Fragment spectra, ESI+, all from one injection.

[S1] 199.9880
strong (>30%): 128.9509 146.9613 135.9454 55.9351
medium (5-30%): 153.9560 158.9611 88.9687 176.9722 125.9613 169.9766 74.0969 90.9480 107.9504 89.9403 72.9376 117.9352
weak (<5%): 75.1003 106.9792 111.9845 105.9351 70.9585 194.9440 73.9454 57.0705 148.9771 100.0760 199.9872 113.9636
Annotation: Likely inorganic or metal-containing ion. Estimated probability 0.80. Eluted at 7.3 min.

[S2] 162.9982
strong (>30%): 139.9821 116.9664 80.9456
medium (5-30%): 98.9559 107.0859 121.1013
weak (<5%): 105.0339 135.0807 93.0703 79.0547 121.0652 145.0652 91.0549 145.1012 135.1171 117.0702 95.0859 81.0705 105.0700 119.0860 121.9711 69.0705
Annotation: Likely inorganic or metal-containing ion. This scan alone may not settle the call. Estimated probability 0.78. Eluted at 7.4 min.

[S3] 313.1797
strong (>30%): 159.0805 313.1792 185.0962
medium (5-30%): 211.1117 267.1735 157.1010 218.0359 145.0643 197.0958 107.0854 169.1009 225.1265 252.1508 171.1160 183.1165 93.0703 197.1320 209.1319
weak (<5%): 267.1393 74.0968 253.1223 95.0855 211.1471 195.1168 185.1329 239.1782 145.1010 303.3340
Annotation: Likely formula C20H24O3 ([M+H]+, ion C20H25O3+). Estimated probability 0.79. Eluted at 7.4 min.
Candidates, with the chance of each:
- C=C(C)c1ccc2c(c1)C(=O)CC1C(C)(C(=O)O)CCCC21C as [M+H]+ (in silico) 9%
- 15-Hydroxy-7-oxodehydroabietic acid, CC(C)(O)c1ccc2c(c1)C(=O)CC1C(C)(C(=O)O)CCCC21C as [M+H-H2O]+ 8%
- none of these 83%
Peaks:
- 313.1792 C20H25O3+ (precursor)
- 267.1393 C18H19O2+
- 253.1223 C17H17O2+
- 211.1117 C15H15O+
- 197.1320 C15H17+
- 197.0958 C14H13O+
- 195.1168 C15H15+
- 185.1329 C14H17+
- 185.0962 C13H13O+
- 183.1165 C14H15+
- 169.1009 C13H13+
- 159.0805 C11H11O+
- 157.1010 C12H13+
- 145.0643 C10H9O+
- 107.0854 C8H11+
- 95.0855 C7H11+
- 93.0703 C7H9+

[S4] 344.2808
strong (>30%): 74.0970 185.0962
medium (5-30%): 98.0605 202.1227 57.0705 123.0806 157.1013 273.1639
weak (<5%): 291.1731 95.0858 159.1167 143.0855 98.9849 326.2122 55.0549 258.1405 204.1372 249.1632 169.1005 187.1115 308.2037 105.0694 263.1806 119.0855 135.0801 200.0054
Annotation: Fragments with one fitting formula: 123.0806 C8H11O+, 98.0605 C5H8NO+, 74.0970 C4H12N+, 57.0705 C4H9+. Eluted at 7.4 min.

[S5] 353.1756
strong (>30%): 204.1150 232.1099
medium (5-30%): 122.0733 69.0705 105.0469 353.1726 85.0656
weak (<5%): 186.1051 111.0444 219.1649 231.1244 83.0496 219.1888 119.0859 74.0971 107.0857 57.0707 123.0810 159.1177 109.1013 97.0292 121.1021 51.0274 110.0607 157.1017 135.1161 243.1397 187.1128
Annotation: Likely formula C16H30Cl2N2O2 ([M+H]+, ion C16H31Cl2N2O2+). Estimated probability 0.88. Eluted at 7.4 min.
Candidates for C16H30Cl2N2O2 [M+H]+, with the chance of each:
- O=C(CCCCC(=O)NCCCCCCl)NCCCCCCl (in silico) 14%
- none of these 86%
Peaks:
- 353.1726 C16H31Cl2N2O2+ (precursor)
- 232.1099 C11H19ClNO2+
- 204.1150 C10H19ClNO+
- 186.1051 C10H17ClN+
- 122.0733 C5H13ClN+
- 105.0469 C5H10Cl+
- 85.0656 C5H9O+
- 69.0705 C5H9+

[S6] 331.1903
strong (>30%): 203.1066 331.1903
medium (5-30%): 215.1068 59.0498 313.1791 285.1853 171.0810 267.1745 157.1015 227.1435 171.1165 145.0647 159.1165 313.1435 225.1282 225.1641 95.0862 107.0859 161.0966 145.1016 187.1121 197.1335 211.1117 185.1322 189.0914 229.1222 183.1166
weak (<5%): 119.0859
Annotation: Ion formula C20H27O4+; adduct and structure open. This scan alone may not settle the call. Estimated probability 0.97. Eluted at 7.4 min.
Peaks:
- 331.1903 C20H27O4+ (precursor)
- 285.1853 C19H25O2+
- 267.1745 C19H23O+
- 229.1222 C15H17O2+
- 227.1435 C16H19O+
- 225.1641 C17H21+
- 225.1282 C16H17O+
- 215.1068 C14H15O2+
- 211.1117 C15H15O+
- 203.1066 C13H15O2+
- 197.1335 C15H17+
- 189.0914 C12H13O2+
- 187.1121 C13H15O+
- 185.1322 C14H17+
- 183.1166 C14H15+
- 171.1165 C13H15+
- 171.0810 C12H11O+
- 161.0966 C11H13O+
- 159.1165 C12H15+
- 157.1015 C12H13+
- 145.1016 C11H13+
- 145.0647 C10H9O+
- 119.0859 C9H11+
- 107.0859 C8H11+
- 95.0862 C7H11+
- 59.0498 C3H7O+

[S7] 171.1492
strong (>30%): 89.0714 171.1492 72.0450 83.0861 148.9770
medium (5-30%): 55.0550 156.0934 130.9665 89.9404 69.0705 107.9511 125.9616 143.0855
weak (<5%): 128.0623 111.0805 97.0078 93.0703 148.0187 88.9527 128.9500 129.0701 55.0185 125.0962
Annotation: Likely formula C9H18N2O ([M+H]+, ion C9H19N2O+). Estimated probability 0.88. Eluted at 7.4 min.
Candidates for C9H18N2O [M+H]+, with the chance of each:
- 3-Cyclohexyl-1,1-dimethylurea, CN(C)C(=O)NC1CCCCC1 49%
- none of these 51%
Peaks:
- 171.1492 C9H19N2O+ (precursor)
- 89.0714 C3H9N2O+
- 83.0861 C6H11+
- 72.0450 C3H6NO+
- 69.0705 C5H9+
- 55.0550 C4H7+

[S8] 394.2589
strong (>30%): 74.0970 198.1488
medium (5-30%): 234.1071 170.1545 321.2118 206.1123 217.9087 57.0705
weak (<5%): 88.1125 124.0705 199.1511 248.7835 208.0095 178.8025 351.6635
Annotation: Best ion formula, uncertain: C22H36NO5+. Estimated probability 0.69. Eluted at 7.4 min.
Peaks:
- 198.1488 C11H20NO2+
- 170.1545 C10H20NO+
- 88.1125 C5H14N+
- 74.0970 C4H12N+
- 57.0705 C4H9+

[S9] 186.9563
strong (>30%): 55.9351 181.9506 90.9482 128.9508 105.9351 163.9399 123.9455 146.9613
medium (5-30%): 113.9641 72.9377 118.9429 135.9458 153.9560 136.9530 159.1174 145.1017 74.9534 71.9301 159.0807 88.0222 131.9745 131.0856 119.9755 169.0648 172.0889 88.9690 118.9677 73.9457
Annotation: Likely inorganic or metal-containing ion. Estimated probability 0.80. Eluted at 7.4 min.

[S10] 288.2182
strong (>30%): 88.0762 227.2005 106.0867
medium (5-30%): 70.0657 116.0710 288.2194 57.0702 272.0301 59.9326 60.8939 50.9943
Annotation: Best ion formula, uncertain: C15H30NO4+. Estimated probability 0.57. Eluted at 7.5 min.
Peaks:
- 288.2194 C15H30NO4+ (precursor)
- 227.2005 C14H27O2+
- 116.0710 C5H10NO2+
- 106.0867 C4H12NO2+
- 88.0762 C4H10NO+
- 70.0657 C4H8N+
- 57.0702 C4H9+

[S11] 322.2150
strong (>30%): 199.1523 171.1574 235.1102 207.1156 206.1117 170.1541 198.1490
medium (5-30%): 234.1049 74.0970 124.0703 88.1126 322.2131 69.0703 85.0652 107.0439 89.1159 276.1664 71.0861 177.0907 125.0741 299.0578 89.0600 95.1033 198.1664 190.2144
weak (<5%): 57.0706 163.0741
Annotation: Fragments with one fitting formula: 170.1541 C10H20NO+, 89.0600 C4H9O2+, 88.1126 C5H14N+, 85.0652 C5H9O+, 74.0970 C4H12N+, 71.0861 C5H11+, 69.0703 C5H9+. Eluted at 7.5 min.

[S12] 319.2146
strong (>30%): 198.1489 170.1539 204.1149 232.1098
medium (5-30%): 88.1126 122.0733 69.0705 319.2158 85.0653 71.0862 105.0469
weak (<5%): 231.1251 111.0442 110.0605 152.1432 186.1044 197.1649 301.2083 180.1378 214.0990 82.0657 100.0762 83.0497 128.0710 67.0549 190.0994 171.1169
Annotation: Fragments with one fitting formula: 170.1539 C10H20NO+, 88.1126 C5H14N+, 85.0653 C5H9O+, 71.0862 C5H11+, 69.0705 C5H9+. Eluted at 7.5 min.

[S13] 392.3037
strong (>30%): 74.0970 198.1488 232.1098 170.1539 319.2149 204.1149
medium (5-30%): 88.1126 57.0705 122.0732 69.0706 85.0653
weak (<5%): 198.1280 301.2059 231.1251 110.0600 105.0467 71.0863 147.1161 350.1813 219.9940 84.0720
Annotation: Fragments with one fitting formula: 88.1126 C5H14N+, 85.0653 C5H9O+, 74.0970 C4H12N+, 69.0706 C5H9+, 57.0705 C4H9+. Eluted at 7.5 min.

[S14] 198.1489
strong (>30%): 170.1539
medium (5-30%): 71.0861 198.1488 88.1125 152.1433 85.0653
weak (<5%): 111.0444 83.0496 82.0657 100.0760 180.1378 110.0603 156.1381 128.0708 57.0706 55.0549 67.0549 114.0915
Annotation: Tentatively 6-oxo-6-(pentylamino)hexanoic acid, CCCCCNC(=O)CCCCC(=O)O or a related isomer (C11H21NO3, [M+H-H2O]+). Estimated probability 0.51. Eluted at 7.5 min.
Candidates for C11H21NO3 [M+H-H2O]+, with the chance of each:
- 6-oxo-6-(pentylamino)hexanoic acid, CCCCCNC(=O)CCCCC(=O)O 24%
- 6-(2-methylbutylamino)-6-oxohexanoic acid, CCC(C)CNC(=O)CCCCC(=O)O 16%
- 6-(3-methylbutylamino)-6-oxohexanoic acid, CC(C)CCNC(=O)CCCCC(=O)O 5%
- none of these 55%
Peaks:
- 198.1488 C11H20NO2+ (precursor)
- 170.1539 C10H20NO+
- 152.1433 C10H18N+
- 88.1125 C5H14N+
- 85.0653 C5H9O+
- 71.0861 C5H11+

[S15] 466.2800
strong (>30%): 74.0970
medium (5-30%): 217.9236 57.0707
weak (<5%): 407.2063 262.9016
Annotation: Candidate ion formulas, none certain: C25H40NO7+ (59% of fragment height). Fragments with one fitting formula: 74.0970 C4H12N+. Eluted at 7.5 min.

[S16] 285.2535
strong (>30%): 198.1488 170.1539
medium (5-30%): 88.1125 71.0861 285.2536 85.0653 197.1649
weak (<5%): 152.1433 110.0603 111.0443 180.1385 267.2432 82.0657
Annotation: Tentatively N,N'-dipentylhexanediamide, CCCCCNC(=O)CCCCC(=O)NCCCCC (C16H32N2O2, [M+H]+). Estimated probability 0.59. Eluted at 7.5 min.
Candidates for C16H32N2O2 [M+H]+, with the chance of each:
- N,N'-dipentylhexanediamide, CCCCCNC(=O)CCCCC(=O)NCCCCC 59%
- N,N'-bis(3-methylbutyl)hexanediamide, CC(C)CCNC(=O)CCCCC(=O)NCCC(C)C 6%
- none of these 35%
Peaks:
- 285.2536 C16H33N2O2+ (precursor)
- 198.1488 C11H20NO2+
- 197.1649 C11H21N2O+
- 170.1539 C10H20NO+
- 88.1125 C5H14N+
- 85.0653 C5H9O+
- 71.0861 C5H11+

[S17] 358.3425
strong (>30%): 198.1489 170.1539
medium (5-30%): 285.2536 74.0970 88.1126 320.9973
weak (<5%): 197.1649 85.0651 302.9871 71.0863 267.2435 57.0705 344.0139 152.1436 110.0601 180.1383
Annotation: Candidate ion formulas, none certain: C20H44N3O2+ (56% of fragment height). Fragments with one fitting formula: 170.1539 C10H20NO+, 88.1126 C5H14N+, 74.0970 C4H12N+. Eluted at 7.5 min.

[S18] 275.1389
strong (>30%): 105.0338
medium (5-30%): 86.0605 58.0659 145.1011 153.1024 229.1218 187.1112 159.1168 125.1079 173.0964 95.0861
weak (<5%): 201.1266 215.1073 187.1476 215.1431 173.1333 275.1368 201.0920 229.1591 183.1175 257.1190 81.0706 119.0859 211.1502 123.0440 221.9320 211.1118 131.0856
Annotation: Best ion formula, uncertain: C15H19N2O3+. Another ion of the same compound would help confirm this. Estimated probability 0.69. Eluted at 7.5 min.
Peaks:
- 275.1368 C15H19N2O3+ (precursor)
- 215.1073 C14H15O2+
- 201.0920 C13H13O2+
- 183.1175 C14H15+
- 173.1333 C13H17+
- 173.0964 C12H13O+
- 159.1168 C12H15+
- 153.1024 C8H13N2O+
- 145.1011 C11H13+
- 125.1079 C7H13N2+
- 123.0440 C7H7O2+
- 119.0859 C9H11+
- 105.0338 C7H5O+
- 95.0861 C7H11+
- 86.0605 C4H8NO+
- 81.0706 C6H9+
- 58.0659 C3H8N+

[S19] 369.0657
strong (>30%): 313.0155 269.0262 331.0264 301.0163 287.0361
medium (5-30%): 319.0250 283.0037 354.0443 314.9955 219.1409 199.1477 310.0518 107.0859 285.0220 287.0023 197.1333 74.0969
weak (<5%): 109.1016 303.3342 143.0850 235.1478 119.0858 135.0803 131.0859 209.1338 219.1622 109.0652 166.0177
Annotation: Fragments with one fitting formula: 107.0859 C8H11+, 74.0969 C4H12N+. Eluted at 7.5 min.

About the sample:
Source given for the study: environmental samples
Instrument: Q Exactive HF
Study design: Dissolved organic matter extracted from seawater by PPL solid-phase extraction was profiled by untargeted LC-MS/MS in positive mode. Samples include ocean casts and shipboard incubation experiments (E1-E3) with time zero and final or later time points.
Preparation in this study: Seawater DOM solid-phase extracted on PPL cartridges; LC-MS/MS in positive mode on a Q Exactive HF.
Method: LC-MS/MS positive mode, Q Exactive HF
Extract: PPL solid-phase extraction
Setting: incubation experiment E3
Material: seawater dissolved organic matter
Dataset: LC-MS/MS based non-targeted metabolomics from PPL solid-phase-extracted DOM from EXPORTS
